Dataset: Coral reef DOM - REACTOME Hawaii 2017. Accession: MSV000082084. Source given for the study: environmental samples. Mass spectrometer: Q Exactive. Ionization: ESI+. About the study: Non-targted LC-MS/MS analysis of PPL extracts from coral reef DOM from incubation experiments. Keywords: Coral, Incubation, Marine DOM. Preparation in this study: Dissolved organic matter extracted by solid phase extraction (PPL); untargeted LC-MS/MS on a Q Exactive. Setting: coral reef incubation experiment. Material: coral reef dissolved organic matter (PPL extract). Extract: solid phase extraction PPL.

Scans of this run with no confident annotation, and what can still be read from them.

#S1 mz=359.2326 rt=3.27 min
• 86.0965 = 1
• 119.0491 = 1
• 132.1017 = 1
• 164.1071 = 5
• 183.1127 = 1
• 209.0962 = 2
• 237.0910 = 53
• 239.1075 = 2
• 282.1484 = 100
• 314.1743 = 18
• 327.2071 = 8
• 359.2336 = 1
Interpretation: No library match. No formula scored well.

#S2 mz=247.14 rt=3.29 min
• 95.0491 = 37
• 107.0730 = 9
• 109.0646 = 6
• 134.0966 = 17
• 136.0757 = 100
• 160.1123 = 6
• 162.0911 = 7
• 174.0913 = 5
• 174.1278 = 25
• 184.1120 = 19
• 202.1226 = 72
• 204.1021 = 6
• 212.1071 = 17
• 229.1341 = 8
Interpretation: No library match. No formula scored well. By mass alone: 174.1278 C12H16N+, 136.0757 C8H10NO+, 134.0966 C9H12N+, 95.0491 C6H7O+. Possible markers: 136.0757 (tyrosine immonium).

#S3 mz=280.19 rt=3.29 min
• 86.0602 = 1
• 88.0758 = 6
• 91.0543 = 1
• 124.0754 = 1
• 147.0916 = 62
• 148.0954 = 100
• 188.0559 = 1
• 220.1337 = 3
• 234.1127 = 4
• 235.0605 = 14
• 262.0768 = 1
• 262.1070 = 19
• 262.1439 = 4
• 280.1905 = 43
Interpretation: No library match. No formula scored well. By mass alone: 88.0758 C4H10NO+.

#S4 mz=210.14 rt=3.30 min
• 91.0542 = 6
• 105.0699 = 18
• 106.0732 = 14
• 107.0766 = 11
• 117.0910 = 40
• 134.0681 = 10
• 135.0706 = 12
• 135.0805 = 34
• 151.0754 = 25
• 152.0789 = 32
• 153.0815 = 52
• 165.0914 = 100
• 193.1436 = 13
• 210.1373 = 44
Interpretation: Ion formula probably C12H18NO2+. What was isolated is the M+2 isotope of that ion. (p = 0.89)

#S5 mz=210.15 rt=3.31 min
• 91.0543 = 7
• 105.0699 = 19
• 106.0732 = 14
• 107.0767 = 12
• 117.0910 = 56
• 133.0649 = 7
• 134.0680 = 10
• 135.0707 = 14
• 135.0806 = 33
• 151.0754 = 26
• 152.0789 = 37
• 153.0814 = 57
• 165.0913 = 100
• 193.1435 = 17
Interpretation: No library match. No formula scored well. By mass alone: 135.0806 C9H11O+, 105.0699 C8H9+, 91.0543 C7H7+.

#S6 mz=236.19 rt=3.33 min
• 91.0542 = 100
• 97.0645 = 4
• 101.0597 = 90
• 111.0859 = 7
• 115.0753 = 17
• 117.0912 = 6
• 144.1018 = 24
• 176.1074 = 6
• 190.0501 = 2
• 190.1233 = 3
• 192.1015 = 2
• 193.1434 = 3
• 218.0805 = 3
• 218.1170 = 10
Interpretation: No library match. No formula scored well.

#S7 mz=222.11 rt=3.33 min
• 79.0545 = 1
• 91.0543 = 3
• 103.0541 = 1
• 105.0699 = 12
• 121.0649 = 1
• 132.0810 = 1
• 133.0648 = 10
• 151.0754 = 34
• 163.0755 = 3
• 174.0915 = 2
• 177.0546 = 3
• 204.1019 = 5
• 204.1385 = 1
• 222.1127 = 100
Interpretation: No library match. No formula scored well.

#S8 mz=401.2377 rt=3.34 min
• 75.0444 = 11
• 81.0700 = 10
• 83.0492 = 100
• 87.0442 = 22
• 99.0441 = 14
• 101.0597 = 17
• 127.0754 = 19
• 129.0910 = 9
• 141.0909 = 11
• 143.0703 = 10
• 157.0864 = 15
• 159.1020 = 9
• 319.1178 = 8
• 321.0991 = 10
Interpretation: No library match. No formula scored well. By mass alone: 159.1020 C8H15O3+, 157.0864 C8H13O3+, 143.0703 C7H11O3+, 129.0910 C7H13O2+, 127.0754 C7H11O2+, 99.0441 C5H7O2+, 87.0442 C4H7O2+, 83.0492 C5H7O+, 81.0700 C6H9+, 75.0444 C3H7O2+.

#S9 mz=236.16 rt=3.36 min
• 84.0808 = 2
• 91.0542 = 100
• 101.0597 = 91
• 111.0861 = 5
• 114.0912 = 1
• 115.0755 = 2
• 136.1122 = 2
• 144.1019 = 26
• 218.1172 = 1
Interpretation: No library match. No formula scored well. By mass alone: 144.1019 C7H14NO2+, 101.0597 C5H9O2+.

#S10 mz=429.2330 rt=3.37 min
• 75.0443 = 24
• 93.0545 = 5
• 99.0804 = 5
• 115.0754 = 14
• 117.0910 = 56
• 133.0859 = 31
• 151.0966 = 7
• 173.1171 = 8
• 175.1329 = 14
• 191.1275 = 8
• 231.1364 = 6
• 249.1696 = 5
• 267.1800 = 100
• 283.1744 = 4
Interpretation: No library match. No formula scored well. By mass alone: 117.0910 C6H13O2+, 115.0754 C6H11O2+, 93.0545 C3H9O3+, 75.0443 C3H7O2+.

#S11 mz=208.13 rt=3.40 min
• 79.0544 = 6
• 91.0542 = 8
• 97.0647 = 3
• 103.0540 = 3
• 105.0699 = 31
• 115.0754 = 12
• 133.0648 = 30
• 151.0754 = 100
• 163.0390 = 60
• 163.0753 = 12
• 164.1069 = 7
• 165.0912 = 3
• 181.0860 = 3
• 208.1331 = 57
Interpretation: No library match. No formula scored well. By mass alone: 115.0754 C6H11O2+.

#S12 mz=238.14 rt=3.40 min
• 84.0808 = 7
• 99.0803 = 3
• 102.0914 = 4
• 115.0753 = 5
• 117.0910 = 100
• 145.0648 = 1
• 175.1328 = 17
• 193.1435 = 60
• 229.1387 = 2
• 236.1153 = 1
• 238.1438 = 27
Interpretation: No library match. No formula scored well. By mass alone: 117.0910 C6H13O2+, 84.0808 C5H10N+.

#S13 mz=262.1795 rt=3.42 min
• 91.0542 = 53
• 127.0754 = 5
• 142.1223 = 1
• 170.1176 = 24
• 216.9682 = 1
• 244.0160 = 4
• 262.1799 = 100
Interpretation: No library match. No formula scored well. By mass alone: 127.0754 C7H11O2+, 91.0542 C7H7+. Possible markers: 91.0542 (benzyl or tropylium).

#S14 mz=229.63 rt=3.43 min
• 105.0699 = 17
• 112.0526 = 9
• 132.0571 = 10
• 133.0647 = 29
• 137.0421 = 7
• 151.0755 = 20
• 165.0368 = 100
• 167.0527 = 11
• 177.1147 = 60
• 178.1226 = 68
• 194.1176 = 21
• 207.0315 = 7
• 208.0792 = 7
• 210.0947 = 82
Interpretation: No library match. No formula scored well.

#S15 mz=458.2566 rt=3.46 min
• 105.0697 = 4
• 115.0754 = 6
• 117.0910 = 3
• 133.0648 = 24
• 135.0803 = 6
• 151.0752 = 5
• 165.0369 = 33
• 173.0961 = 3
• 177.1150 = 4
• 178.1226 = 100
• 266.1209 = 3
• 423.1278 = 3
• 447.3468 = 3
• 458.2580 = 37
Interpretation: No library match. No formula scored well. By mass alone: 115.0754 C6H11O2+.
